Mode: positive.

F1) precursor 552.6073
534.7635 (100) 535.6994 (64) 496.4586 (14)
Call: Ion formula probably C37H78NO+. RT 73.9 min.

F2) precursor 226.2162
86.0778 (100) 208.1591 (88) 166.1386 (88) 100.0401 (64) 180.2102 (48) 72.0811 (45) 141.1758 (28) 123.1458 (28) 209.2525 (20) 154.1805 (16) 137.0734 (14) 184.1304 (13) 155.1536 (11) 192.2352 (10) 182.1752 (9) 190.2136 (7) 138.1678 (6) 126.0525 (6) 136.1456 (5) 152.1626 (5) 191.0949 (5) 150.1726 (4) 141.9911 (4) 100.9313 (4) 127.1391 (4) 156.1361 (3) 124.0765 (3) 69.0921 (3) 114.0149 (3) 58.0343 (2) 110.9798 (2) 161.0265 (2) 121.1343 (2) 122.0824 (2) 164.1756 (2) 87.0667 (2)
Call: Ion formula probably C14H28NO+. A better scan would help confirm this. Much of the strong signal is not assigned to this ion. RT 74.0 min.

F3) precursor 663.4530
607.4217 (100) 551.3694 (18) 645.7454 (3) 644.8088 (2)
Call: The ion is C42H64O4P+. A better scan would help confirm this. RT 74.1 min.

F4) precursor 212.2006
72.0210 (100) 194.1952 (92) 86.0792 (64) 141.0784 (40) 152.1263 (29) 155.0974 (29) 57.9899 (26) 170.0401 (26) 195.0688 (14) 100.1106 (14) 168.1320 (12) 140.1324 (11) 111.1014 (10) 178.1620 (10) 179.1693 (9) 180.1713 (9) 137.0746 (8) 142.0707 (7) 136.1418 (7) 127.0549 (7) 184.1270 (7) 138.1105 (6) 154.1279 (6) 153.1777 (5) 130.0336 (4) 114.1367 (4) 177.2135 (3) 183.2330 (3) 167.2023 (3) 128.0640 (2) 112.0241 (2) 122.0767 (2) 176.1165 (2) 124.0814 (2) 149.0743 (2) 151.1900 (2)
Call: Ion formula probably C13H26NO+. Much of the strong signal is not assigned to this ion. RT 74.3 min.

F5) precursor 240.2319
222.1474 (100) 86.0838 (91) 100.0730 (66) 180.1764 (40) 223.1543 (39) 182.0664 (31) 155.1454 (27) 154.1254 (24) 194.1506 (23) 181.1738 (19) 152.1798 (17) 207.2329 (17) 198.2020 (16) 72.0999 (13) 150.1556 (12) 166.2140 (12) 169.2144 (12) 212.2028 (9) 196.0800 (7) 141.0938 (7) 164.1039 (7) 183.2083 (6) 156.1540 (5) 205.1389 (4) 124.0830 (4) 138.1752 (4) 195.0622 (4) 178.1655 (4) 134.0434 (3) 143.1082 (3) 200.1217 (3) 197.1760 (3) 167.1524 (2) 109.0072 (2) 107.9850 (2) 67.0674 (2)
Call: Ion formula probably C15H30NO+. Much of the strong signal is not assigned to this ion. RT 74.3 min.

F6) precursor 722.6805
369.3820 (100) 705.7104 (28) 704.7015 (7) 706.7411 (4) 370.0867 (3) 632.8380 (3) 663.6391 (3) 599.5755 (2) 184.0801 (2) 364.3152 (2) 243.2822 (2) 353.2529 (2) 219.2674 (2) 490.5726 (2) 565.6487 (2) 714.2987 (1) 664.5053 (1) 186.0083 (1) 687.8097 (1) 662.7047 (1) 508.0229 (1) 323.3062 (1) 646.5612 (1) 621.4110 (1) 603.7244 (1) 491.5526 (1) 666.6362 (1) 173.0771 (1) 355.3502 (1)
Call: Ion formula probably C49H88NO2+. A better scan would help confirm this. Much of the strong signal is not assigned to this ion. RT 74.3 min.

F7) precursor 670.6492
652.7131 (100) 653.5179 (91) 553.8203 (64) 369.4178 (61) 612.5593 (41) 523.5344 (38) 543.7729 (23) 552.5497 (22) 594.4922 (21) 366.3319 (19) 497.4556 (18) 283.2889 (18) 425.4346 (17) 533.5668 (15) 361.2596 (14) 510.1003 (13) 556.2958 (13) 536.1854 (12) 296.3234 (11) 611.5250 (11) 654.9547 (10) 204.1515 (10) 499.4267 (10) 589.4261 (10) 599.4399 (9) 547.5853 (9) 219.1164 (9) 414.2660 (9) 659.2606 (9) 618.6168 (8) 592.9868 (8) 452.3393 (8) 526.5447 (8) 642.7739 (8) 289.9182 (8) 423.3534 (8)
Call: The ion is C45H84NO2+. A better scan would help confirm this. Much of the strong signal is not assigned to this ion. RT 74.4 min.

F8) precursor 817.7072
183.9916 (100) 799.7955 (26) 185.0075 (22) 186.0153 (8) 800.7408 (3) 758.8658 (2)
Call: Ion formula probably C47H96N2O6P+. The selected precursor is its M+2 isotope peak. RT 74.4 min.

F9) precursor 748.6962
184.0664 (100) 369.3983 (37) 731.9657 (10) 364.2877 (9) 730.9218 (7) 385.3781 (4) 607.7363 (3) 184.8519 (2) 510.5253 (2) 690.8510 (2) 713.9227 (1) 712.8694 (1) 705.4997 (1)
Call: Ion formula probably C51H90NO2+. Much of the strong signal is not assigned to this ion. RT 74.5 min.

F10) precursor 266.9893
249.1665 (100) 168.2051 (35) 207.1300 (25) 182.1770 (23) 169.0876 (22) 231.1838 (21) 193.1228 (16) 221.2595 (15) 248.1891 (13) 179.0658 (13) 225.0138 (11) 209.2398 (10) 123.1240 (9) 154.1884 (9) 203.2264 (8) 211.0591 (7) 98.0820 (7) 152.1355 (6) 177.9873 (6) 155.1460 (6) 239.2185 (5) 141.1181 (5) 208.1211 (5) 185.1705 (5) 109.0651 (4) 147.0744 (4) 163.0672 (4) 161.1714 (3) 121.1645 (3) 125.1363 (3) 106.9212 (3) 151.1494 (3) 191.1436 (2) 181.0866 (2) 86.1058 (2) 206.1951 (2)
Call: Likely inorganic or metal-containing ion. A better scan would help confirm this. RT 74.5 min.

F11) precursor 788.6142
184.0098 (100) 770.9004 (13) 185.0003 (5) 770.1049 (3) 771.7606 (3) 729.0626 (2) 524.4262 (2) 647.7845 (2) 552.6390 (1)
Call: Ion formula probably C44H87NO8P+. RT 74.6 min.

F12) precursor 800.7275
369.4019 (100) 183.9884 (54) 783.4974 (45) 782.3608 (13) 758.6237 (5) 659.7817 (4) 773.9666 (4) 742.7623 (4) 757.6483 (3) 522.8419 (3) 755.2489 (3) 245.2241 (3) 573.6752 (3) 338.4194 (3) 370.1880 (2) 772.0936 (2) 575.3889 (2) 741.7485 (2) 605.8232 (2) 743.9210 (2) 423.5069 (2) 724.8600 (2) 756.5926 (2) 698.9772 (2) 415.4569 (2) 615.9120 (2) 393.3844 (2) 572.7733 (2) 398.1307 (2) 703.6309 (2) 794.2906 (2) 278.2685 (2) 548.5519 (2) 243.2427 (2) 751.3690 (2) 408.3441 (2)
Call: Ion formula probably C55H94NO2+. A better scan would help confirm this. Much of the strong signal is not assigned to this ion. RT 74.6 min.

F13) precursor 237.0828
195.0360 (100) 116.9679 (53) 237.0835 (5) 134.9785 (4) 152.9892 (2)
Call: Reads as calcium adduct ion (CaC8H21O3S+). RT 74.7 min.

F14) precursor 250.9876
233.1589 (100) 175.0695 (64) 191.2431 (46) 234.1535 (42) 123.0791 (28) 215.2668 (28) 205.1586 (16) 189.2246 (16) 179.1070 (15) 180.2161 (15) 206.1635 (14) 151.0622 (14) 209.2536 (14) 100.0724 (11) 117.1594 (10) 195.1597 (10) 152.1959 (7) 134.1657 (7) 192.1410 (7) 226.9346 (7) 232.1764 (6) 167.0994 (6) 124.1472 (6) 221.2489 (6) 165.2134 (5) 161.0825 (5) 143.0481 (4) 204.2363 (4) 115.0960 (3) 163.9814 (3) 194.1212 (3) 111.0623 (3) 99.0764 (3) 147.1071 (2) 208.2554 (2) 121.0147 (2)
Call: Likely inorganic or metal-containing ion. A better scan would help confirm this. RT 74.7 min.

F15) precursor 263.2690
132.1382 (100)[C7H18NO+] 222.9767 (29) 220.9747 (5) 245.2269 (2) 146.1546 (2) 161.1341 (1)
Call: Ion formula probably C14H35N2O2+. RT 74.9 min.

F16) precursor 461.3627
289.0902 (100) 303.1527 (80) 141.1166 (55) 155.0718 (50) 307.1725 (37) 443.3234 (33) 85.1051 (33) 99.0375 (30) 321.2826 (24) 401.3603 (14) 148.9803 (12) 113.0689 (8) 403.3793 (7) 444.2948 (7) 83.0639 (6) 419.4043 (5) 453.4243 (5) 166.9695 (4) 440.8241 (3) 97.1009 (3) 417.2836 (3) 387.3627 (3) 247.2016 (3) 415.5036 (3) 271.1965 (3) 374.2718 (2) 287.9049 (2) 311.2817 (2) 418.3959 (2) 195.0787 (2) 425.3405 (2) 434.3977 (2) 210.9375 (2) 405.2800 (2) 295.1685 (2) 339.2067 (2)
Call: Ion formula probably C29H49O4+. A better scan would help confirm this. Much of the strong signal is not assigned to this ion. RT 74.9 min.

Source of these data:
Species: Homo sapiens
Instrument: LTQ Orbitrap Velos
Time: 48 h
Method: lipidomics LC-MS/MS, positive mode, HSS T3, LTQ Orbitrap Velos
Treatment: icMERS-CoV infection
Material: primary lung fibroblasts
Dataset: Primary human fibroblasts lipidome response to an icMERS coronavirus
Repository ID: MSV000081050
